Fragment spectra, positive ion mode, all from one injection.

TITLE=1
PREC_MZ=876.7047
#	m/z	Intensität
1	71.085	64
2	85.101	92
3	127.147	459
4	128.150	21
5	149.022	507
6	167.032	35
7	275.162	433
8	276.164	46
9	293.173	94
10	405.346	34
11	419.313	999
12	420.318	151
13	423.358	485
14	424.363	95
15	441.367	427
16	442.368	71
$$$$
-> Best ion formula, uncertain: C56H94NO6+. Confidence 0.70. Retention time: 947 s.
Peak assignments: 71.085 = C5H11+; 85.101 = C6H13+; 127.147 = C9H19+; 149.022 = C8H5O3+; 275.162 = C17H23O3+; 293.173 = C17H25O4+; 419.313 = C26H43O4+; 423.358 = C30H47O+

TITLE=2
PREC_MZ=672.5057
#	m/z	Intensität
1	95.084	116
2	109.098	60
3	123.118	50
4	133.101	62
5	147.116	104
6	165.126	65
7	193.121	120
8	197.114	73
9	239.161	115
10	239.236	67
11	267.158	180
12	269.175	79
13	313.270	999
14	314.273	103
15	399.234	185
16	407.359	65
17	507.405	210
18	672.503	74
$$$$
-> Low-mass fragments fit 147.116 C11H15+, 95.084 C7H11+. Retention time: 943 s.

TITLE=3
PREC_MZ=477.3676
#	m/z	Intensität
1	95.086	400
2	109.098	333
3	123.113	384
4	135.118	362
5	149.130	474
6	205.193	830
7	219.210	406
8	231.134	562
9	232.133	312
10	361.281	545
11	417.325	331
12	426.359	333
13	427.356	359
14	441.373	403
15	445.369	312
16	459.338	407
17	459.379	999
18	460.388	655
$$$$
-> Unknown. Retention time: 949 s.

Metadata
Species: Euphorbia abdelkuri
Instrument: maXis
Method: LC-MS/MS reverse phase C18, ESI positive, qTOF maXis II
Extract: ethyl acetate then acetonitrile
Material: whole plant, pooled specimens
Setting: botanical garden greenhouse
Study: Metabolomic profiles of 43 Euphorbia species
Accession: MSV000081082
